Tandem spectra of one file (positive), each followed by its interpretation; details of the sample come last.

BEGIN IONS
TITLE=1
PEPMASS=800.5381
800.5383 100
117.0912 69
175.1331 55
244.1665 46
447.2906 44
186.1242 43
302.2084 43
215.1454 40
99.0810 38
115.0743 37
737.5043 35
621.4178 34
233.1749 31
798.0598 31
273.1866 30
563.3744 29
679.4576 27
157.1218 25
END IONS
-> Tentative composition C43H79NO10P+. A better scan would help confirm this. RT = 8.8 min.
Peak assignments: 99.0810 C6H11O+ | 115.0743 C6H11O2+ | 117.0912 C6H13O2+ | 157.1218 C9H17O2+ | 175.1331 C9H19O3+ | 233.1749 C12H25O4+ | 447.2906 C26H42NO3P+• | 679.4576 C38H66NO7P+• | 800.5383 C43H79NO10P+ precursor

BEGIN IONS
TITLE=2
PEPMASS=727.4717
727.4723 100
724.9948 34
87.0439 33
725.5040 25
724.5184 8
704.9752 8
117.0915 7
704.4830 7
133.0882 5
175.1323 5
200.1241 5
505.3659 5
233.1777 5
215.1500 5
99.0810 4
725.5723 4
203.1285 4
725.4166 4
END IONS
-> By mass alone: 117.0915 C6H13O2+, 99.0810 C6H11O+, 87.0439 C4H7O2+. RT = 8.6 min

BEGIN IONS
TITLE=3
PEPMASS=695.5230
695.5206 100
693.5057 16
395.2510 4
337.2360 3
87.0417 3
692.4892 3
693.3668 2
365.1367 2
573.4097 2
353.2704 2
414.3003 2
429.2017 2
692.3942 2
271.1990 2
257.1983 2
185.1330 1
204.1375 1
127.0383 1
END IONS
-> Tentative composition C42H72NaO6+. Another ion of the same compound would help confirm this. RT = 8.6 min

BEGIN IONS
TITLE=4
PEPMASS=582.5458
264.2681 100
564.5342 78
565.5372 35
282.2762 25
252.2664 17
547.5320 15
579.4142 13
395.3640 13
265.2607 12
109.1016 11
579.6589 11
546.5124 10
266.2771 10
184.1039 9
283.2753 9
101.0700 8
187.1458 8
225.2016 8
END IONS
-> Likely the lipid Cer 36:1;O3 (C36H71NO4, [M+H]+). RT = 8.8 min.
Peak assignments: 109.1016 C8H13+ | 264.2681 C18H34N+ | 564.5342 C36H70NO3+ loss of H2O

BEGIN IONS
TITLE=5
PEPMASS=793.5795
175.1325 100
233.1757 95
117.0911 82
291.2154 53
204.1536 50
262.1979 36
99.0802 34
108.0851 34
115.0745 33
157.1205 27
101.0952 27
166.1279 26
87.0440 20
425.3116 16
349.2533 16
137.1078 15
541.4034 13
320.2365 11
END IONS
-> By mass alone: 137.1078 C8H13N2+, 117.0911 C6H13O2+, 99.0802 C6H11O+, 87.0440 C4H7O2+. RT = 8.8 min

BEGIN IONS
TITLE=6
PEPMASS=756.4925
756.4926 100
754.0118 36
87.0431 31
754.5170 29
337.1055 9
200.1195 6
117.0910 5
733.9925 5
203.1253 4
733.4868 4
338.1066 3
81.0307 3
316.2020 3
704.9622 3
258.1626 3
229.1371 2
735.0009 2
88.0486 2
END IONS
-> By mass alone: 117.0910 C6H13O2+, 87.0431 C4H7O2+. RT = 8.7 min

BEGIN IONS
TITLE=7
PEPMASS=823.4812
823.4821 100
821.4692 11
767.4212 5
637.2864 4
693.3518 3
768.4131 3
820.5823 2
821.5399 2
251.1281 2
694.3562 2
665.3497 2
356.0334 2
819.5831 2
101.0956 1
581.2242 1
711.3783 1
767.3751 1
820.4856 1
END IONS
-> The ion is C42H72NaO14+. A better scan would help confirm this. RT = 8.7 min

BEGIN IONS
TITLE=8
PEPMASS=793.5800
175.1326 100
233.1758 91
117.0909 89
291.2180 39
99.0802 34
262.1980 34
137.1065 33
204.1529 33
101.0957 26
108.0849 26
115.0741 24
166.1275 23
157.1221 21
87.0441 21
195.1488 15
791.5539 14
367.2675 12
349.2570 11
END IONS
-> By mass alone: 157.1221 C9H17O2+, 137.1065 C8H13N2+, 117.0909 C6H13O2+, 99.0802 C6H11O+, 87.0441 C4H7O2+. RT = 8.8 min

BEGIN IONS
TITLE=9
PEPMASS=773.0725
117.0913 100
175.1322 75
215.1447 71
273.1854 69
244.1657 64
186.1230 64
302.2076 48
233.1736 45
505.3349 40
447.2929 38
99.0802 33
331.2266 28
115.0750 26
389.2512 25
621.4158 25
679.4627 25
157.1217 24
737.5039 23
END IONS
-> By mass alone: 117.0913 C6H13O2+. RT = 8.6 min

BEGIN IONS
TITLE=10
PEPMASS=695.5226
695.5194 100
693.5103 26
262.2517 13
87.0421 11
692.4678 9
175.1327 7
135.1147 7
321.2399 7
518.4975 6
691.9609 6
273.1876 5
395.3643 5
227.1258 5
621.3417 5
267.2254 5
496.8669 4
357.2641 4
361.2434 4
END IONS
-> Tentative composition C42H72NaO6+. Another ion of the same compound would help confirm this. RT = 8.7 min

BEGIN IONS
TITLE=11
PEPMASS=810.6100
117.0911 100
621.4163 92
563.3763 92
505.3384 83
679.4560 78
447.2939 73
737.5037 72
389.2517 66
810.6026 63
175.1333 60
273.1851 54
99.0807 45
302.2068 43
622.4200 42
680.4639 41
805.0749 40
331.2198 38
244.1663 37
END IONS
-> By mass alone: 117.0911 C6H13O2+, 99.0807 C6H11O+. RT = 8.8 min

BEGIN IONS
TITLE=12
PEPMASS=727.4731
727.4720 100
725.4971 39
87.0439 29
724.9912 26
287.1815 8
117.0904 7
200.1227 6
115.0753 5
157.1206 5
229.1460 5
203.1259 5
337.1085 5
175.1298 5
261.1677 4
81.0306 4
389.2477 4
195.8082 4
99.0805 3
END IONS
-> By mass alone: 115.0753 C6H11O2+, 99.0805 C6H11O+, 87.0439 C4H7O2+. RT = 8.6 min

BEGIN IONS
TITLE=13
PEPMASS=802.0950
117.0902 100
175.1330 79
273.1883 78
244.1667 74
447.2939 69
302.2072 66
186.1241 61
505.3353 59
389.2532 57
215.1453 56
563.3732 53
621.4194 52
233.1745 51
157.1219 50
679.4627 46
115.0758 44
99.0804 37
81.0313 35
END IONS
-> By mass alone: 157.1219 C9H17O2+, 115.0758 C6H11O2+, 99.0804 C6H11O+. RT = 8.8 min

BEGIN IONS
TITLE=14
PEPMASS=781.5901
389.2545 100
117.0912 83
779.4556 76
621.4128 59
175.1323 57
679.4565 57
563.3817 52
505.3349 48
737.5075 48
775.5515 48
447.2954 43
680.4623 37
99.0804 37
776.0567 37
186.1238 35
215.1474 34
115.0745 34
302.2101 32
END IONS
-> By mass alone: 117.0912 C6H13O2+, 99.0804 C6H11O+. RT = 8.6 min

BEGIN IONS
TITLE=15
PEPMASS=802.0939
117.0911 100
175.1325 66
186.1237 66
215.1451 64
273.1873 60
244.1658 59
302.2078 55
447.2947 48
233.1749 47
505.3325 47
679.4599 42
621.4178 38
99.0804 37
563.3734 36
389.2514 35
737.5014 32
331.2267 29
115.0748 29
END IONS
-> By mass alone: 117.0911 C6H13O2+, 99.0804 C6H11O+. RT = 8.8 min

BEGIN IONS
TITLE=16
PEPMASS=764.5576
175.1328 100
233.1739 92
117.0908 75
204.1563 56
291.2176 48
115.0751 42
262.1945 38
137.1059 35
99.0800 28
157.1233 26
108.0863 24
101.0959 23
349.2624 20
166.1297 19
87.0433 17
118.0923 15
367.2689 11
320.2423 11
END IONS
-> Tentatively the lipid PC 36:4 (C44H80NO8P, [M+H-H2O]+). A better scan would help confirm this. RT = 8.6 min.
Peak assignments: 87.0433 C4H7O2+ | 99.0800 C6H11O+ | 101.0959 C6H13O+ | 115.0751 C6H11O2+ | 117.0908 C6H13O2+ | 175.1328 C9H19O3+ | 233.1739 C12H25O4+ | 291.2176 C18H29NO2+•

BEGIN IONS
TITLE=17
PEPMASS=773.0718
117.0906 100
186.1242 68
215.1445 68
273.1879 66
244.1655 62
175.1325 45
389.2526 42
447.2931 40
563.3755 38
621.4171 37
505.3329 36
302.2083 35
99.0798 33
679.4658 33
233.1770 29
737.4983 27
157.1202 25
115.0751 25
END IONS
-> By mass alone: 115.0751 C6H11O2+. RT = 8.6 min

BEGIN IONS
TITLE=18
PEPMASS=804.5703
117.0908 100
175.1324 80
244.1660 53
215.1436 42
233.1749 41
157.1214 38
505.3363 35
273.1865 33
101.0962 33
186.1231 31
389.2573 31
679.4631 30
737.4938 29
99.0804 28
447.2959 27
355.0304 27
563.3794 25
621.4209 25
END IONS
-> By mass alone: 117.0908 C6H13O2+, 101.0962 C6H13O+, 99.0804 C6H11O+. RT = 8.7 min

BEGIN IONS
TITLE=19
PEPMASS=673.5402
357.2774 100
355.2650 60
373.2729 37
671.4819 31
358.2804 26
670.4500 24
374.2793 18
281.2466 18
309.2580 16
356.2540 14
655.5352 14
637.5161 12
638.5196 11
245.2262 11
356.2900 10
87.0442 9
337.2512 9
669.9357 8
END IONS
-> Likely formula C42H72O6 ([M+H]+, ion C42H73O6+). Class: Steroids and steroid derivatives. A better scan would help confirm this. RT = 8.6 min.
Peak assignments: 87.0442 C4H7O2+ | 245.2262 C18H29+ | 281.2466 C18H33O2+ | 309.2580 C23H33+ | 337.2512 C24H33O+ | 357.2774 C24H37O2+ | 373.2729 C24H37O3+ | 374.2793 C24H38O3+• | 637.5161 C42H69O4+ loss of 2 H2O

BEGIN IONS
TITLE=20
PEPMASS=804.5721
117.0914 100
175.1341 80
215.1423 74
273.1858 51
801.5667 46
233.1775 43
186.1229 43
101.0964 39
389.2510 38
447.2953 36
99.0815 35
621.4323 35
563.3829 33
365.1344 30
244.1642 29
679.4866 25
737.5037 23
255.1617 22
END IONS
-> By mass alone: 117.0914 C6H13O2+, 101.0964 C6H13O+. RT = 8.7 min

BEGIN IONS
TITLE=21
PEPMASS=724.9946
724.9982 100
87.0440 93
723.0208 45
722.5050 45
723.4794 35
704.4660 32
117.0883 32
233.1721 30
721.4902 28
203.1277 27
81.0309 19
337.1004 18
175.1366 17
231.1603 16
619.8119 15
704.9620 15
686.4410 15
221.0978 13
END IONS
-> By mass alone: 87.0440 C4H7O2+. RT = 8.6 min

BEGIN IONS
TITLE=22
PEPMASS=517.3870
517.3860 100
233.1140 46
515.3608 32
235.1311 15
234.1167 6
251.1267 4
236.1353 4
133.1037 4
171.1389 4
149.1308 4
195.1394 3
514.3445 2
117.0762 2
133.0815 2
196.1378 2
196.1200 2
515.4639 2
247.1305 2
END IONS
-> Likely formula C30H54O5 ([M+Na]+, ion C30H54NaO5+). A better scan would help confirm this. RT = 8.8 min.
Peak assignments: 233.1140 C12H18NaO3+ | 247.1305 C13H20NaO3+ | 251.1267 C14H19O4+ | 517.3860 C30H54NaO5+ precursor

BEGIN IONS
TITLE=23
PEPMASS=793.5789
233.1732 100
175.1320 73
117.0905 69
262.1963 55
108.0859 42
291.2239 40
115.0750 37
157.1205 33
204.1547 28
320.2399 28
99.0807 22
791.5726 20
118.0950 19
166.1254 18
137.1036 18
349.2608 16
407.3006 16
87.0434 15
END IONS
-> By mass alone: 99.0807 C6H11O+, 87.0434 C4H7O2+. RT = 8.7 min

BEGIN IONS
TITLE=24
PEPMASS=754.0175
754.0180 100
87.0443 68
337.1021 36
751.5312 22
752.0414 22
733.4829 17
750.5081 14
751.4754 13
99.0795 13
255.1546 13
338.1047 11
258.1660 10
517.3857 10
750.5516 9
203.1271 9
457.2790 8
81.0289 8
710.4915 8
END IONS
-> By mass alone: 87.0443 C4H7O2+. RT = 8.8 min

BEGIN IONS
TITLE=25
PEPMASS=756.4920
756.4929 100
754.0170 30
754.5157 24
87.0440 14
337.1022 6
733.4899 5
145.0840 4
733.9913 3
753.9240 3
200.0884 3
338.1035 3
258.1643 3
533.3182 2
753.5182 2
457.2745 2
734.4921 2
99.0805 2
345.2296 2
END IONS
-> By mass alone: 99.0805 C6H11O+, 87.0440 C4H7O2+. RT = 8.7 min

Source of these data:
Organism or sample type: Homo sapiens
Acquired on: maXis
Material: feces
Data set: Danone fermentation study
Repository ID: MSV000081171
